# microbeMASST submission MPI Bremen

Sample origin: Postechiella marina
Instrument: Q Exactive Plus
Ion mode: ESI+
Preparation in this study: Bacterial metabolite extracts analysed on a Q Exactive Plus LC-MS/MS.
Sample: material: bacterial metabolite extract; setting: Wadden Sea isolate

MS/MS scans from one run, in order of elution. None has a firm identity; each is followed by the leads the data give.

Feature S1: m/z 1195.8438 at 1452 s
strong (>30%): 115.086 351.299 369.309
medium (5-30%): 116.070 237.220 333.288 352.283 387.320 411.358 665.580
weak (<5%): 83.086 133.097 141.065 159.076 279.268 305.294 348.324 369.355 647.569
Fragments with one fitting formula: 116.070 C5H10NO2+, 115.086 C5H11N2O+. No confident formula. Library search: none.

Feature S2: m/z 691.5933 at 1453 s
strong (>30%): 70.065 [C4H8N+] 115.086 [C5H11N2O+]
medium (5-30%): 116.070 [C5H10NO2+] 359.304 [C23H39N2O+] 377.314 [C23H41N2O2+] 378.298 [C23H40NO3+] 395.325 [C23H43N2O3+]
weak (<5%): 67.055 81.070 95.086 97.101 109.101 133.096 [C5H13N2O2+] 141.065 157.097 159.076 263.236 331.308 335.304 411.356 413.336
Tentatively CCCCCC=CCC=CCCCCCCCCCC(=O)OC(CCCCCCCC)CCCCCCCC(=O)NC(CCCN)C(=O)O or a related isomer (C42H78N2O5, [M+H]+).

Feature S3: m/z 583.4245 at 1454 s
strong (>30%): 471.300 [C29H44O3P+] 527.363 [C33H52O3P+ (loss of C4H8)]
medium (5-30%): 415.238 [C25H36O3P+]
weak (<5%): 57.070 115.086 369.353 401.223
C37H60O3P+; most likely C37H59O3P as [M+H]+. No structure assigned. Class: Benzene and substituted derivatives.
Chance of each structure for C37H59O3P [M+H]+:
- CCCCC(CC)COP1Oc2c(cc(C(C)(C)C)cc2C(C)(C)C)Cc2cc(C(C)(C)C)cc(C(C)(C)C)c2O1: 0.19
- CCCCCCCCOP1Oc2c(cc(C(C)(C)C)cc2C(C)(C)C)Cc2cc(C(C)(C)C)cc(C(C)(C)C)c2O1: 0.11
- CCCCCCCCOc1c(C(C)(C)C)cc(C(C)(C)C)c2c1Cc1cc(C(C)(C)C)cc(C(C)(C)C)c1OPO2: 0.03
- not listed: 0.67

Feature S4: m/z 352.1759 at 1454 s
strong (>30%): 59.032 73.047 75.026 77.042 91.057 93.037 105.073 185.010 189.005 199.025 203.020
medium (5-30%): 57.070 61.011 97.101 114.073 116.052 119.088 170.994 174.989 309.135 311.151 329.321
Fragments with one fitting formula: 97.101 C7H13+, 57.070 C4H9+. Formula candidates: C15H30NO6S+, score 0.21. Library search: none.

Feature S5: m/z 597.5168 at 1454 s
strong (>30%): 115.086 [C5H11N2O+]
medium (5-30%): 70.065 [C4H8N+] 116.070 [C5H10NO2+] 319.273 [C20H35N2O+] 337.283 [C20H37N2O2+] 338.267 [C20H36NO3+] 351.299 [C21H39N2O2+] 355.293 [C20H39N2O3+]
weak (<5%): 83.086 97.101 111.117 133.097 141.065 159.076 223.205 [C15H27O+] 333.287 352.283 357.309 369.310 373.304 485.315 541.378
C35H69N2O5+; most likely C35H68N2O5 as [M+H]+. No structure assigned. Class: Carboxylic acids and derivatives.
Chance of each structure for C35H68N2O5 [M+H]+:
- CCCCCCCCCCCCC(CC(=O)NC(CCCN)C(=O)O)OC(=O)CCCCCCCCCCCC(C)C (in silico): 0.10
- CC(C)CCCCCCCCCCCC(=O)OC(CCCCCCCCCC(C)C)CC(=O)NC(CCCN)C(=O)O (in silico): 0.05
- CCCCCCCCCCCCCCC(=O)OC(CCCCCCC)CCCCCCC(=O)NC(CCCN)C(=O)O: 0.03
- 5-amino-2-(9-undecanoyloxynonadecanoylamino)pentanoic acid, CCCCCCCCCCC(=O)OC(CCCCCCCCCC)CCCCCCCC(=O)NC(CCCN)C(=O)O: 0.03
- not listed: 0.79

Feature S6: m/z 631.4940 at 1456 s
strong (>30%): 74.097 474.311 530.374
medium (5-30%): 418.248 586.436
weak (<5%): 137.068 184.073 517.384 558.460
Mass differences fit C2H7N to 586.436. Fragments with one fitting formula: 74.097 C4H12N+. No confident formula. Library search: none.

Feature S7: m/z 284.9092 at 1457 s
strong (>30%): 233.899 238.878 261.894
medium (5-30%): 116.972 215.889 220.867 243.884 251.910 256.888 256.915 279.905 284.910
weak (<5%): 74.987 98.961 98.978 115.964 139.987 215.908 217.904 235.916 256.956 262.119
Likely inorganic or metal-containing ion.

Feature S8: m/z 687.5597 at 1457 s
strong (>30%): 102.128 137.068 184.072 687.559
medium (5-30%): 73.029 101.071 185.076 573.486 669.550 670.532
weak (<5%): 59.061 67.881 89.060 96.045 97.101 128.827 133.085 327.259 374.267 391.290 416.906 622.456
Mass differences fit H2O to 669.550. Fragments with one fitting formula: 102.128 C6H16N+, 101.071 C4H9N2O+, 73.029 C3H5O2+. No confident formula. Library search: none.

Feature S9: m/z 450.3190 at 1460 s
strong (>30%): 74.097 127.111 [C8H15O+]
medium (5-30%): 75.100 95.086 [C7H11+] 149.023 [C8H5O3+] 254.240 338.798 368.351
weak (<5%): 101.063 128.838 160.042 170.152 220.933 277.072 332.815
Ion formula probably C26H44NO5+.

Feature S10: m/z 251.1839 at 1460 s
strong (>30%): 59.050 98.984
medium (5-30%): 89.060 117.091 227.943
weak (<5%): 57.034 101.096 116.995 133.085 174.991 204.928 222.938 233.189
The ion is C12H27O5+. Much of the strong signal is not assigned to this ion.

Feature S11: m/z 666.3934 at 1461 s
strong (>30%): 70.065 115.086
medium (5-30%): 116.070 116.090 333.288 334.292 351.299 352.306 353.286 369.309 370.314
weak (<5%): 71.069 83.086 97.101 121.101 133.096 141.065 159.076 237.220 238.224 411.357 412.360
Fragments with one fitting formula: 116.070 C5H10NO2+, 115.086 C5H11N2O+, 70.065 C4H8N+. Commonly read as 70.065 (proline immonium), though other structures fit. No confident formula. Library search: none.

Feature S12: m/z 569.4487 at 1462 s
strong (>30%): 115.086 [C5H11N2O+]
medium (5-30%): 70.065 [C4H8N+] 116.070 [C5H10NO2+] 295.201 [C16H27N2O3+] 333.289 [C21H37N2O+] 351.299 [C21H39N2O2+] 352.282 [C21H38NO3+] 369.309 [C21H41N2O3+] 551.437 [C32H59N2O5+ (loss of H2O)] 569.455 [precursor]
weak (<5%): 81.070 84.081 129.102 133.096 [C5H13N2O2+] 135.116 141.065 [C6H9N2O2+] 237.220 [C16H29O+] 277.191 296.184 313.211 315.226 387.319
C32H61N2O6+; most likely C32H60N2O6 as [M+H]+. No structure assigned.

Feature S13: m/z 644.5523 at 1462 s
strong (>30%): 115.086 [C5H11N2O+]
medium (5-30%): 70.065 [C4H8N+] 71.069 74.097 [C4H12N+] 114.055 [C5H8NO2+] 116.071 [C5H10NO2+] 116.090 131.081 [C5H11N2O2+] 184.072 [C9H12O4+•] 267.205 [C15H27N2O2+] 268.208 295.200 [C16H27N2O3+] 296.206 [C13H30NO6+] 313.211 [C16H29N2O4+] 314.214 366.315 367.323 368.310 592.473 610.485
weak (<5%): 117.092 277.189 [C16H25N2O2+]
Ion formula probably C36H74N3O6+. This ion alone may not settle the call.

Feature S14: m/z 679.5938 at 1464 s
strong (>30%): 129.102 [C6H13N2O+] 383.325 [C22H43N2O3+]
medium (5-30%): 70.065 [C4H8N+] 84.081 [C5H10N+] 115.086 [C5H11N2O+] 116.070 [C5H10NO2+] 147.112 [C6H15N2O2+] 347.304 [C22H39N2O+] 352.283 [C21H38NO3+] 365.314 [C22H41N2O2+] 401.335 [C22H45N2O4+] 679.595 [precursor]
weak (<5%): 83.086 95.086 97.101 116.090 130.086 155.081 173.091 [C7H13N2O3+] 237.220 [C16H29O+] 323.304 425.373
C41H79N2O5+; most likely C41H78N2O5 as [M+H]+. No structure assigned.
Chance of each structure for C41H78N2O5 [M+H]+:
- CCCCCCCCCC=CCCCCCCCC(=O)OC(CCCCCCCC)CCCCCCCC(=O)NC(CCCN)C(=O)O: 0.12
- CCCCCCCCC=CCCCCCCCC(=O)OC(CCCCCCCCCCCCCCC)CC(=O)NC(CCCN)C(=O)O (in silico): 0.07
- not listed: 0.81

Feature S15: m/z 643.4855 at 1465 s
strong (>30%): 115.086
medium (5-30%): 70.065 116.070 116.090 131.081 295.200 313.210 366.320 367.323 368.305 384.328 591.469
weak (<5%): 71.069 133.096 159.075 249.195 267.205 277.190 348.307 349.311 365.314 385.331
Fragments with one fitting formula: 131.081 C5H11N2O2+, 116.070 C5H10NO2+, 115.086 C5H11N2O+, 70.065 C4H8N+. Commonly read as 70.065 (proline immonium), though other structures fit. No confident formula. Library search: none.

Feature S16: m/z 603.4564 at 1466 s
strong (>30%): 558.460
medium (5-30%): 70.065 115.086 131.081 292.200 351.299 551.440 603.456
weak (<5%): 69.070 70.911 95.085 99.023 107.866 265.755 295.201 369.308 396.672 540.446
Fragments with one fitting formula: 131.081 C5H11N2O2+, 115.086 C5H11N2O+, 70.065 C4H8N+. No confident formula. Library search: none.

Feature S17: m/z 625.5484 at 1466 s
strong (>30%): 70.065 [C4H8N+] 115.086 [C5H11N2O+]
medium (5-30%): 84.081 [C5H10N+] 116.070 [C5H10NO2+] 129.102 [C6H13N2O+] 237.220 [C16H29O+] 333.288 [C21H37N2O+] 351.299 [C21H39N2O2+] 352.283 [C21H38NO3+] 369.310 [C21H41N2O3+] 371.325 [C21H43N2O3+] 383.325 [C22H43N2O3+]
weak (<5%): 83.086 97.101 133.097 [C5H13N2O2+] 141.065 147.112 159.076 305.293 387.319 401.336 625.547 [precursor]
Tentatively CCCCCCCCCCCCCCCC(=O)OC(CCCCCCCCCCCCC)CC(=O)NC(CCCN)C(=O)O or a related isomer (C37H72N2O5, [M+H]+).
Chance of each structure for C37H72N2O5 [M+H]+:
- CCCCCCCCCCCCCCCC(=O)OC(CCCCCCCCCCCCC)CC(=O)NC(CCCN)C(=O)O: 0.42
- CCCCCCCCCCCCCCCC(=O)OC(CCCCCCCC)CCCCCCC(=O)NC(CCCN)C(=O)O: 0.04
- not listed: 0.54

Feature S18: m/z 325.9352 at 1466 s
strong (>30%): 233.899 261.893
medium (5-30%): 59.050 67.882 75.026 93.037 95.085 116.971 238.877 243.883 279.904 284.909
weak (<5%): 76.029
Likely inorganic or metal-containing ion.

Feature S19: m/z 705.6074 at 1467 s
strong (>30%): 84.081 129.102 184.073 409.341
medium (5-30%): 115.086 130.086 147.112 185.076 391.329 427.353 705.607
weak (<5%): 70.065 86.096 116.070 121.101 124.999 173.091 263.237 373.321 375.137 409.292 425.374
Fragments with one fitting formula: 147.112 C6H15N2O2+, 115.086 C5H11N2O+, 84.081 C5H10N+. Commonly read as 84.081 (lysine or pipecolate immonium), though other structures fit. No confident formula. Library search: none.

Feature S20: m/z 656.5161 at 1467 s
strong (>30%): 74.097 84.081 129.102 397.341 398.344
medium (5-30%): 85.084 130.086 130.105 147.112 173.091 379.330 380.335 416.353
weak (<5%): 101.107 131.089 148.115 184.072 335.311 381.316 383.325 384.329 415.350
Fragments with one fitting formula: 173.091 C7H13N2O3+, 147.112 C6H15N2O2+, 84.081 C5H10N+, 74.097 C4H12N+. Commonly read as 84.081 (lysine or pipecolate immonium), though other structures fit. No confident formula. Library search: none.

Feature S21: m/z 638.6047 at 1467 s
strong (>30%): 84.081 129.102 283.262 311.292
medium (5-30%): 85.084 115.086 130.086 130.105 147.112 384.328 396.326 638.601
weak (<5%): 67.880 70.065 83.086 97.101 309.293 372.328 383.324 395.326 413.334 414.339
Fragments with one fitting formula: 147.112 C6H15N2O2+, 115.086 C5H11N2O+, 84.081 C5H10N+. Commonly read as 84.081 (lysine or pipecolate immonium), though other structures fit. No confident formula. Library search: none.

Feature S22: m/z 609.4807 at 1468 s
strong (>30%): 70.065 [C4H8N+] 115.086 [C5H11N2O+] 295.200 [C16H27N2O3+]
medium (5-30%): 116.070 [C5H10NO2+] 135.116 [C10H15+] 277.190 [C16H25N2O2+] 296.184 [C16H26NO4+] 313.211 [C16H29N2O4+] 331.221 [C16H31N2O5+]
weak (<5%): 69.070 133.097 141.065 153.127 157.096 159.076 181.121 249.195 250.179 355.069 411.356 [C24H47N2O3+] 591.470 609.488 [precursor]
C35H65N2O6+; most likely C35H64N2O6 as [M+H]+. No structure assigned.
